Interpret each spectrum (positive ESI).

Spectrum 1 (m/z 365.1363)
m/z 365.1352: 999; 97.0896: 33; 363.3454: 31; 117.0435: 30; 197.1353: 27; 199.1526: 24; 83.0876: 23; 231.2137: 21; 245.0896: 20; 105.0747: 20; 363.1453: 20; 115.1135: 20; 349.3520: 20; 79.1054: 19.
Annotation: Ion formula probably C20H22NaO5+. Another ion of the same compound would help confirm this. Observed at 543 s.

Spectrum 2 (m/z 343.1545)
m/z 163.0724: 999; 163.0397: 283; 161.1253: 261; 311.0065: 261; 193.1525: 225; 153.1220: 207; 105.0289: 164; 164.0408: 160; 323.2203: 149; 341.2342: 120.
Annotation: The ion is C20H23O5+. A better scan would help confirm this. Some main peaks are unassigned, so the spectrum may be mixed. Observed at 526 s.

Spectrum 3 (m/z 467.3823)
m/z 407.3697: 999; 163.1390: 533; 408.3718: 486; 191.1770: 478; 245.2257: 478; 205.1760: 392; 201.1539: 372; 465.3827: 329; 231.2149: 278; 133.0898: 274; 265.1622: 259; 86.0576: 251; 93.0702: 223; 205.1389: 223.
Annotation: No formula scored well. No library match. Observed at 535 s.

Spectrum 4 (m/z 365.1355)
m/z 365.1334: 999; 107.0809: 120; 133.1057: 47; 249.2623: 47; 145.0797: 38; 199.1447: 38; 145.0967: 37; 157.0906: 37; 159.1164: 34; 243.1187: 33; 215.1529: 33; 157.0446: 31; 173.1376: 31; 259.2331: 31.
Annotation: The ion is C20H22NaO5+. Another ion of the same compound would help confirm this. Observed at 519 s.

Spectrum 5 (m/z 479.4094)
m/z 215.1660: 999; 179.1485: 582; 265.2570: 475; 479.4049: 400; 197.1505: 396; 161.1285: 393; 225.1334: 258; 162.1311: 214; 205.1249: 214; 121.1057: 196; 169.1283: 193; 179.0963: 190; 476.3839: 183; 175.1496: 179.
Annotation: Ion formula probably C30H55O4+. A better scan would help confirm this. Some main peaks are unassigned, so the spectrum may be mixed. Observed at 546 s.

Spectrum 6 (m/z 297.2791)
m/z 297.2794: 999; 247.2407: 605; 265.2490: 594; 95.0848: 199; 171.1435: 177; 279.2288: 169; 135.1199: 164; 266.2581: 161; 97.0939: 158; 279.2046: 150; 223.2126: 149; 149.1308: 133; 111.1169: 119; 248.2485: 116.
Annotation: Likely formula C19H36O2 ([M+H]+, ion C19H37O2+). Observed at 515 s.

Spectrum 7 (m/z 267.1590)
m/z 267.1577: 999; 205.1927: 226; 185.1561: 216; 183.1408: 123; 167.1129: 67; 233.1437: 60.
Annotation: Ion formula probably C15H23O4+. A better scan would help confirm this. Observed at 553 s.

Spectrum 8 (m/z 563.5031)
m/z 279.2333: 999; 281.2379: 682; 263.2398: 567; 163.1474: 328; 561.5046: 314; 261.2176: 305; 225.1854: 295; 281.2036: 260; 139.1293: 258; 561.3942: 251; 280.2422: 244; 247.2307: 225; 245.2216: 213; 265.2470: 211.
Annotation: Ion formula probably C36H67O4+. Some main peaks are unassigned, so the spectrum may be mixed. Observed at 552 s.

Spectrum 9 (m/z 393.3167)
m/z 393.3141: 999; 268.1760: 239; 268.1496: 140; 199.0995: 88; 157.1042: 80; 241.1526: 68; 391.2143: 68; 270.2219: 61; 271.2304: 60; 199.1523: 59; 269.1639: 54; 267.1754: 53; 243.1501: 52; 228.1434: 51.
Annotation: Ion formula probably C28H41O+. A better scan would help confirm this. Observed at 541 s.

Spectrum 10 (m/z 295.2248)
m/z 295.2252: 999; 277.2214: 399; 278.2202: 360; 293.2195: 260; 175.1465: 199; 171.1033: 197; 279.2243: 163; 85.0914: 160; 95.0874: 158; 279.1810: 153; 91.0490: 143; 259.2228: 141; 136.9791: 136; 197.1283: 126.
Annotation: The ion is C18H31O3+. A better scan would help confirm this. Some main peaks are unassigned, so the spectrum may be mixed. Observed at 529 s.

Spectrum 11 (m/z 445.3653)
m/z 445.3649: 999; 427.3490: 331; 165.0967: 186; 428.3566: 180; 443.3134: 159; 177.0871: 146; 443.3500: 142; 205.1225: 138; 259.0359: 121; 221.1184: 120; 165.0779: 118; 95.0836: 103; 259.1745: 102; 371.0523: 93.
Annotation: No formula scored well. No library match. Observed at 512 s.

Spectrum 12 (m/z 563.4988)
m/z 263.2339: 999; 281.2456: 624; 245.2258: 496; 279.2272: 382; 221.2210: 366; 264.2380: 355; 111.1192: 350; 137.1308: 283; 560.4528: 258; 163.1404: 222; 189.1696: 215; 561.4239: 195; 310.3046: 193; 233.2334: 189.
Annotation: Ion formula probably C36H67O4+. A better scan would help confirm this. Some main peaks are unassigned, so the spectrum may be mixed. Observed at 553 s.

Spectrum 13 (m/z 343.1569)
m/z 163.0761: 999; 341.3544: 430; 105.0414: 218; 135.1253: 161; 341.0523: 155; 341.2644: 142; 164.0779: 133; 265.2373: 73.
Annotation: Ion formula probably C20H23O5+. A better scan would help confirm this. Observed at 537 s.

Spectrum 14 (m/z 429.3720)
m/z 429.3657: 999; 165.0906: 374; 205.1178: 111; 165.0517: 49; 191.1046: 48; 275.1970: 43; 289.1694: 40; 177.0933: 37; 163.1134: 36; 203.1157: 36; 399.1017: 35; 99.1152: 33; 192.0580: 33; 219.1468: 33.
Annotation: Formula candidates: C29H49O2+, score 0.57; C24H49N2O4+, score 0.08. Assuming C29H49O2+: peaks explained: 191.1046 C12H15O2+, 165.0906 C10H13O2+, 163.1134 C11H15O+, 99.1152 C7H15+. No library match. Observed at 548 s.

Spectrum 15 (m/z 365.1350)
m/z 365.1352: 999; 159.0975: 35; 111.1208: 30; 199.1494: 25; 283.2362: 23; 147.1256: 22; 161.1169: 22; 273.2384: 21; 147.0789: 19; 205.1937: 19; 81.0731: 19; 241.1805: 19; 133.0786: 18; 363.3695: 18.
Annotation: Ion formula probably C20H22NaO5+. Another ion of the same compound would help confirm this. Observed at 534 s.

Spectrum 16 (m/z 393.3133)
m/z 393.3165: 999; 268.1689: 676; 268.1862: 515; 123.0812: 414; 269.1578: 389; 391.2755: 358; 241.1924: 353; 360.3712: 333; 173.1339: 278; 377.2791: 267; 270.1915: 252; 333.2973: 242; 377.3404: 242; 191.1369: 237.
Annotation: Ion formula probably C28H41O+. A better scan would help confirm this. Some main peaks are unassigned, so the spectrum may be mixed. Observed at 542 s.

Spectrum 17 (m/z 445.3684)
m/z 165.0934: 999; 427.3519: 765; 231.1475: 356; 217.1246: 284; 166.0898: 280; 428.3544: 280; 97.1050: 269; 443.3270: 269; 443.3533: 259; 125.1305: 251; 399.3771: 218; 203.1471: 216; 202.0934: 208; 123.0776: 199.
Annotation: Low-mass fragments fit 125.1305 C9H17+. No formula scored well. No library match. Observed at 515 s.

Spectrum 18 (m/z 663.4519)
m/z 663.4545: 999 = precursor; 495.2605: 379 = C30H40O4P+; 607.3926: 309 = C38H56O4P+ (loss of C4H8); 551.3356: 290; 327.0770: 183; 383.1482: 180; 439.2083: 179 = C26H32O4P+; 496.2746: 175; 551.2955: 133; 608.3907: 98; 384.1511: 91; 440.2029: 82; 552.3068: 79; 661.4725: 68.
Annotation: [M+H]+ of C42H63O4P; best candidate, uncertain: Tris(2,4-di-tert-butylphenyl)phosphate, CC(C)(C)c1ccc(OP(=O)(Oc2ccc(C(C)(C)C)cc2C(C)(C)C)Oc2ccc(C(C)(C)C)cc2C(C)(C)C)c(C(C)(C)C)c1. Likely class: Organic phosphoric acids and derivatives. (p = 0.59). Observed at 525 s.
Chance of each structure for C42H63O4P [M+H]+: 0.59 Tris(2,4-di-tert-butylphenyl)phosphate, CC(C)(C)c1ccc(OP(=O)(Oc2ccc(C(C)(C)C)cc2C(C)(C)C)Oc2ccc(C(C)(C)C)cc2C(C)(C)C)c(C(C)(C)C)c1 | 0.08 tris(2,6-ditert-butylphenyl) phosphate, CC(C)(C)c1cccc(C(C)(C)C)c1OP(=O)(Oc1c(C(C)(C)C)cccc1C(C)(C)C)Oc1c(C(C)(C)C)cccc1C(C)(C)C | 0.03 tris(2,5-ditert-butylphenyl) phosphate, CC(C)(C)c1ccc(C(C)(C)C)c(OP(=O)(Oc2cc(C(C)(C)C)ccc2C(C)(C)C)Oc2cc(C(C)(C)C)ccc2C(C)(C)C)c1 | 0.30 other

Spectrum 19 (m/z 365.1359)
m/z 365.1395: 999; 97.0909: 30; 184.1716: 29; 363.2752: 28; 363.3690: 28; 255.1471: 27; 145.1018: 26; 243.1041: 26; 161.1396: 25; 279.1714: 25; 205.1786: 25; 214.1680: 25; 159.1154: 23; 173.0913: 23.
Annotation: Ion formula probably C20H22NaO5+. Another ion of the same compound would help confirm this. Observed at 515 s.

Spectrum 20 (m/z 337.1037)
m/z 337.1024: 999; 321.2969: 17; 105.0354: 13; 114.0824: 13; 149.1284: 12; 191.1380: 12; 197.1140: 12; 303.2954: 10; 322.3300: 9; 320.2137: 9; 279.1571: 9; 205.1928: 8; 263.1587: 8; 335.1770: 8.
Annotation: The ion is C18H18NaO5+. Another ion of the same compound would help confirm this. Observed at 526 s.

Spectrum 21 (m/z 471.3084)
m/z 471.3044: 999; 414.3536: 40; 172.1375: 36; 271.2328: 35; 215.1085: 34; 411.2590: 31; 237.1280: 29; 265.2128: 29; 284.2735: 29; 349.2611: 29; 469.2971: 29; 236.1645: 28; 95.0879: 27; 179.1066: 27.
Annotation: The ion is C27H44NaO5+. Another ion of the same compound would help confirm this. Observed at 522 s.

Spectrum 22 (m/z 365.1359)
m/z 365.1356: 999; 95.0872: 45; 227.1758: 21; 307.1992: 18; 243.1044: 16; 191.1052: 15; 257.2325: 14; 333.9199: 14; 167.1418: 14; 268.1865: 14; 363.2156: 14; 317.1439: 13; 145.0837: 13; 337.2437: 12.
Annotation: The ion is C20H22NaO5+. Another ion of the same compound would help confirm this. Observed at 553 s.

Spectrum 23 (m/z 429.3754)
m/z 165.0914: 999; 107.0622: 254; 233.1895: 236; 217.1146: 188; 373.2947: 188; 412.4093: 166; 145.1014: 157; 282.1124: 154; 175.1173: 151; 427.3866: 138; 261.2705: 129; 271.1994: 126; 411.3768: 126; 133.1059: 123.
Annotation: Ion formula probably C29H49O2+. A better scan would help confirm this. Observed at 551 s.

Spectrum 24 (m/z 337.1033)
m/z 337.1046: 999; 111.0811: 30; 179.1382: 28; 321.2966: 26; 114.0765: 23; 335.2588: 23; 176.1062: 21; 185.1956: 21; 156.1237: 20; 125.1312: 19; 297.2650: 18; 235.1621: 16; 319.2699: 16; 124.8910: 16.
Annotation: Ion formula probably C18H18NaO5+. Another ion of the same compound would help confirm this. Observed at 514 s.

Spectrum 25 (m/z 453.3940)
m/z 179.1418: 999 = C12H19O+; 453.3929: 909 = precursor; 161.1344: 535; 197.1517: 459 = C12H21O2+; 215.1629: 388 = C12H23O3+; 435.3811: 242 = C28H51O3+ (loss of H2O); 95.0825: 227; 180.1454: 129; 216.1676: 116; 162.1355: 109; 239.2334: 106; 137.1324: 98 = C10H17+; 217.1501: 80; 105.0690: 69 = C8H9+.
Annotation: Ion formula probably C28H53O4+. (p = 0.59). Observed at 540 s.

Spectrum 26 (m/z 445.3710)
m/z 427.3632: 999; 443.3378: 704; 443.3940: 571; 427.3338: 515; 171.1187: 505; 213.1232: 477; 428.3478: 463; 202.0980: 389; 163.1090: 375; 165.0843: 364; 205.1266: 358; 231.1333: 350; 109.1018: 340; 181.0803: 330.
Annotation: Mass differences fit NH3 to 428.3478, H2O to 427.3632. Low-mass fragments fit 109.1018 C8H13+. No formula scored well. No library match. Observed at 510 s.

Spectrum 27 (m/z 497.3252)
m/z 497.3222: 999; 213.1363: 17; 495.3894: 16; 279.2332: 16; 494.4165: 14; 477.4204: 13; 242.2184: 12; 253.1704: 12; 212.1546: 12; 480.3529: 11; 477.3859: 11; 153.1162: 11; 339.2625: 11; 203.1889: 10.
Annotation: Ion formula probably C29H46NaO5+. Another ion of the same compound would help confirm this. Observed at 523 s.

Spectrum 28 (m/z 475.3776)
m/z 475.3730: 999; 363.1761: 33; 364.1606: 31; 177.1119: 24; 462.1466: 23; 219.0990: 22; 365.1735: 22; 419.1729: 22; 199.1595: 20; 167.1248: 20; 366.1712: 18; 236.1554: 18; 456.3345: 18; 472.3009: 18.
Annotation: Ion formula probably C28H52NaO4+. Another ion of the same compound would help confirm this. Observed at 539 s.

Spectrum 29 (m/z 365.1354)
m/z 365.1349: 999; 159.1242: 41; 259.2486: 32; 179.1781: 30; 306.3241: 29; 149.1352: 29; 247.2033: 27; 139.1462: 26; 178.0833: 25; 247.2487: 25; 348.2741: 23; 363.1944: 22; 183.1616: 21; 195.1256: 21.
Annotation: Ion formula probably C20H22NaO5+. Another ion of the same compound would help confirm this. Observed at 542 s.

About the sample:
Source given for the study: environmental samples
MS platform: maXis
Setting: temperate forest facility
Material: soil swab near human cadaver
Method: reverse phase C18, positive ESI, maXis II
Treatment: cadaver decomposition
Data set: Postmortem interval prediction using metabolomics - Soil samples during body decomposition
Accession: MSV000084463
